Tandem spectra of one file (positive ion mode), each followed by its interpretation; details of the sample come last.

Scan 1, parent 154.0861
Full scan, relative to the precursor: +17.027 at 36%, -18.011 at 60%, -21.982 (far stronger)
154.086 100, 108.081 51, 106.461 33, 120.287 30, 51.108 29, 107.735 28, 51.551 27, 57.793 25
The ion is C8H12NO2+. A better scan would help confirm this. Some main peaks are unassigned, so the spectrum may be mixed. Eluted at 1166 s. Collision energy 50.

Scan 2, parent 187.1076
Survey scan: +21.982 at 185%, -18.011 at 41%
70.065 100 = C4H8N+, 86.206 22, 182.633 22, 104.347 21, 162.235 20
Ion C8H15N2O3+, likely [M+H]+ of C8H14N2O3; structure open. Likely class: Carboxylic acids and derivatives. A better scan would help confirm this. Eluted at 1169 s. Collision energy 50.
Candidates for C8H14N2O3 [M+H]+, with the chance of each: Alanyl-proline, CC(N)C(=O)N1CCCC1C(=O)O: 0.31; Methyl prolylglycinate, COC(=O)CNC(=O)C1CCCN1: 0.04; other: 0.65

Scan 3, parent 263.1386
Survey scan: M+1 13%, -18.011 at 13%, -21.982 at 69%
70.065 100 = C4H8N+, 228.431 16, 228.400 10, 86.096 6 = C5H12N+, 75.832 5, 229.779 5, 62.826 4, 61.337 4
Tentative composition C14H19N2O3+. Eluted at 1169 s. Collision energy 50.
Candidates for C14H18N2O3 [M+H]+, with the chance of each: Prolylyphenylalanine, O=C(O)C(Cc1ccccc1)NC(=O)C1CCCN1: 0.29; other: 0.71

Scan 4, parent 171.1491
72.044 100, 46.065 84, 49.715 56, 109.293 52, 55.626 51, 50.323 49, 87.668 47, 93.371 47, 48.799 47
The ion is C9H19N2O+. A better scan would help confirm this. Some main peaks are unassigned, so the spectrum may be mixed. The spectrum may be mixed. Eluted at 1169 s. Collision energy 50.

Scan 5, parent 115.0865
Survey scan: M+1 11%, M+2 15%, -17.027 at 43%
70.065 100 = C4H8N+ (loss of CH3NO), 115.087 8 = C5H11N2O+ precursor, 52.552 5, 93.971 4
Ion C5H11N2O+, likely [M+H]+ of C5H10N2O; structure open. A better scan would help confirm this. Eluted at 1166 s. Collision energy 50.
Candidates for C5H10N2O [M+H]+, with the chance of each: prolinamide, NC(=O)C1CCCN1: 0.29; other: 0.71

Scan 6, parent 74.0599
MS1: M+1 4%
74.060 100 = C3H8NO+ precursor, 56.049 82 = C3H6N+ (loss of H2O), 57.033 40 = C3H5O+ (loss of NH3), 46.065 14 = C2H8N+ (loss of CO), 57.070 6, 43.856 4, 64.347 4
Ion C3H8NO+, likely [M+H]+ of C3H7NO; structure open. Eluted at 1167 s. Collision energy 50.
Candidates for C3H7NO [M+H]+, with the chance of each: Aminoacetone, CC(=O)CN: 0.39; Propanamide, CCC(N)=O: 0.09; 2-aminoprop-2-en-1-ol, C=C(N)CO: 0.03; other: 0.49

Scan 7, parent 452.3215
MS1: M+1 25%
89.060 100 = C4H9O2+, 155.070 97 = C8H11O3+, 111.044 51 = C6H7O2+, 404.866 31, 131.934 31, 83.050 29 = C5H7O+, 83.900 29, 74.989 23
[M+NH4]+ of C22H42O8; probably Bis[2-(2-butoxyethoxy)ethyl] hexandioate, CCCCOCCOCCOC(=O)CCCCC(=O)OCCOCCOCCCC or a near isomer. Eluted at 1167 s. Collision energy 50.
Candidates for C22H42O8 [M+NH4]+, with the chance of each: Bis[2-(2-butoxyethoxy)ethyl] hexandioate, CCCCOCCOCCOC(=O)CCCCC(=O)OCCOCCOCCCC: 0.29; CCCCCCCCOCCOCCOCCOCCOC(=O)CCCCC(=O)O: 0.04; bis[2-[2-(2-methylpropoxy)ethoxy]ethyl] hexanedioate, CC(C)COCCOCCOC(=O)CCCCC(=O)OCCOCCOCC(C)C: 0.03; other: 0.64

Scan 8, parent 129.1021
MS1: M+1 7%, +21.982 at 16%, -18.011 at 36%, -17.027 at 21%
84.081 100 = C5H10N+ (loss of CH3NO), 84.044 23 = C4H6NO+ (loss of C2H7N), 129.102 13 = C6H13N2O+ precursor, 108.005 8, 41.006 8
Ion C6H13N2O+, likely [M+H]+ of C6H12N2O; structure open. Eluted at 1165 s. Collision energy 50.
Candidates for C6H12N2O [M+H]+, with the chance of each: NC1CCCCNC1=O: 0.18; other: 0.82

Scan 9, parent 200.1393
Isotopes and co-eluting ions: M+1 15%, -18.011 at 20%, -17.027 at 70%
99.055 100 = C4H7N2O+, 84.080 66 = C5H10N+, 67.907 47, 103.125 47, 59.078 44
The ion is C9H18N3O2+. A better scan would help confirm this. Eluted at 1164 s. Collision energy 50.
Candidates for C9H17N3O2 [M+H]+, with the chance of each: 3-(4-aminobutyl)-6-methylpiperazine-2,5-dione, CC1NC(=O)C(CCCCN)NC1=O: 0.18; other: 0.82

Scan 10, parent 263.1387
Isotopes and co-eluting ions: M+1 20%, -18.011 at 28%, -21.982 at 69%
70.065 100 = C4H8N+, 228.430 13, 228.399 8, 74.904 4, 100.754 4, 227.725 4, 51.602 4
Tentative composition C14H19N2O3+. Eluted at 1165 s. Collision energy 50.
Candidates for C14H18N2O3 [M+H]+, with the chance of each: Prolylyphenylalanine, O=C(O)C(Cc1ccccc1)NC(=O)C1CCCN1: 0.26; other: 0.74

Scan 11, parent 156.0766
110.071 100 = C5H8N3+ (loss of CH2O2), 83.060 17 = C4H7N2+ (loss of C2H3NO2), 156.078 11 = C6H10N3O2+ precursor, 103.076 11, 124.992 11, 136.900 10
Ion C6H10N3O2+, likely [M+H]+ of C6H9N3O2; structure open. Likely class: Carboxylic acids and derivatives. Eluted at 1167 s. Collision energy 50.
Candidates for C6H9N3O2 [M+H]+, with the chance of each: histidine, NC(Cc1c[nH]cn1)C(=O)O: 0.42; other: 0.58

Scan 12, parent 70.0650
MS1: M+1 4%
70.065 100 = C4H8N+ precursor, 43.054 1 = C3H7+ (loss of HCN), 68.049 1
The ion is C4H8N+. Eluted at 1166 s. Collision energy 50.

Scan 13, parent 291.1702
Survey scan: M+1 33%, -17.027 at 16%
98.096 100 = C6H12N+, 228.431 25, 228.403 21, 98.060 18 = C5H8NO+
Ion C16H23N2O3+, likely [M+H]+ of C16H22N2O3; structure open. Eluted at 1166 s. Collision energy 50.
Candidates for C16H22N2O3 [M+H]+, with the chance of each: ethyl piperidinoacetylaminobenzoate, CCOC(=O)c1ccc(NC(=O)CN2CCCCC2)cc1: 0.42; other: 0.58

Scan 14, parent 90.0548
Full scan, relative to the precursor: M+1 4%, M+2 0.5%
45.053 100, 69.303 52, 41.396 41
The ion is C3H8NO2+. A better scan would help confirm this. Some main peaks are unassigned, so the spectrum may be mixed. Eluted at 1169 s. Collision energy 50.

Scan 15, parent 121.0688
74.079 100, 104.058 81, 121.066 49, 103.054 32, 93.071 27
The ion is C4H10NO3+. The selected precursor is its M+1 isotope peak. The spectrum may be mixed. Eluted at 1167 s. Collision energy 50.

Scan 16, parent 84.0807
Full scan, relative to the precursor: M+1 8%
84.081 100 = C5H10N+ precursor, 56.049 30 = C3H6N+ (loss of C2H4), 50.078 3
Ion C5H10N+, likely [M+H]+ of C5H9N; structure open. A better scan would help confirm this. Eluted at 1166 s. Collision energy 50.
Candidates for C5H9N [M+H]+, with the chance of each: Pentanenitrile, CCCCC#N: 0.13; other: 0.87

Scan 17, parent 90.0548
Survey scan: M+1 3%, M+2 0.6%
44.049 100 = C2H6N+ (loss of CH2O2), 90.055 5 = C3H8NO2+ precursor
Ion C3H8NO2+, likely [M+H]+ of C3H7NO2; structure open. A better scan would help confirm this. Eluted at 1164 s. Collision energy 50.
Candidates for C3H7NO2 [M+H]+, with the chance of each: Alanine, CC(N)C(=O)O: 0.31; other: 0.69

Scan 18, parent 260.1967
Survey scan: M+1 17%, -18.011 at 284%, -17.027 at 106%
84.081 100 = C5H10N+, 228.406 86, 228.437 26, 86.096 23 = C5H12N+, 130.086 18 = C6H12NO2+, 143.749 15
Ion C12H26N3O3+, likely [M+H]+ of C12H25N3O3; structure open. Eluted at 1168 s. Collision energy 50.
Candidates for C12H25N3O3 [M+H]+, with the chance of each: leucyllysine, CC(C)CC(N)C(=O)NC(CCCCN)C(=O)O: 0.10; 2-amino-6-[(2-amino-4-methylpentanoyl)amino]hexanoic acid, CC(C)CC(N)C(=O)NCCCCC(N)C(=O)O: 0.05; other: 0.85

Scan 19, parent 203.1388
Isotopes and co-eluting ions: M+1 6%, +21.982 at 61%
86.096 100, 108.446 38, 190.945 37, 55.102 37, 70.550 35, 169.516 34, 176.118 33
The ion is C9H19N2O3+. Some main peaks are unassigned, so the spectrum may be mixed. Eluted at 1166 s. Collision energy 50.

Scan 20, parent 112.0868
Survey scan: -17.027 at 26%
95.061 100 = C5H7N2+ (loss of NH3), 112.087 98 = C5H10N3+ precursor, 94.943 62, 70.065 60 = C4H8N+ (loss of CH2N2)
Ion C5H10N3+, likely [M+H]+ of C5H9N3; structure open. Eluted at 1165 s. Collision energy 50.
Candidates for C5H9N3 [M+H]+, with the chance of each: Betazole, NCCc1ccn[nH]1: 0.14; other: 0.86

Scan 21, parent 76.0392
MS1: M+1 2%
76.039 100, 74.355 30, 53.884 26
Tentative composition C2H6NO2+. A better scan would help confirm this. Eluted at 1167 s. Collision energy 50.

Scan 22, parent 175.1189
70.065 100 = C4H8N+, 112.076 61, 84.080 43 = C5H10N+ (loss of CH5N3O2), 54.907 32, 72.081 31 = C4H10N+, 60.056 25
[M+H]+ of C6H14N4O2, probably Arginine, NC(N)=NCCCC(N)C(=O)O. The spectrum may be mixed. Eluted at 1164 s. Collision energy 50.
Candidates for C6H14N4O2 [M+H]+, with the chance of each: Arginine, NC(N)=NCCCC(N)C(=O)O: 0.74; other: 0.26

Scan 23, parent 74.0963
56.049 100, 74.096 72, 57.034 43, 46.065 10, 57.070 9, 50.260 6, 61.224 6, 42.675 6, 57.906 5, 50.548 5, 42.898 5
Ion C4H12N+, likely [M+H]+ of C4H11N; structure open. The spectrum may be mixed. Eluted at 1168 s. Collision energy 50.

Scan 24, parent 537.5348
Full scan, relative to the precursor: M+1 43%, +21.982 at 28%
282.279 100 = C18H36NO+, 228.422 14, 281.295 14 = C18H37N2+, 332.560 5, 146.381 5, 187.360 5, 130.541 5
Ion C34H69N2O2+, likely [M+H]+ of C34H68N2O2; structure open. Eluted at 1168 s. Collision energy 50.
Candidates for C34H68N2O2 [M+H]+, with the chance of each: N-[2-(hexadecanoylamino)ethyl]hexadecanamide, CCCCCCCCCCCCCCCC(=O)NCCNC(=O)CCCCCCCCCCCCCCC: 0.24; 2-hexyl-N-[2-(2-hexyldecanoylamino)ethyl]decanamide, CCCCCCCCC(CCCCCC)C(=O)NCCNC(=O)C(CCCCCC)CCCCCCCC: 0.07; other: 0.69

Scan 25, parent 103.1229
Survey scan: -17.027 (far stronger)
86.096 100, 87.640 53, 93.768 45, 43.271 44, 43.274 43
The ion is C5H15N2+. A better scan would help confirm this. Eluted at 1167 s. Collision energy 50.

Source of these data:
Organism: Escherichia coli
Acquired on: Thermo Orbitrap Exploris 240
This injection: material: culture supernatant; strain: clinical isolate; dose: 4x MIC; time: 0 h
Data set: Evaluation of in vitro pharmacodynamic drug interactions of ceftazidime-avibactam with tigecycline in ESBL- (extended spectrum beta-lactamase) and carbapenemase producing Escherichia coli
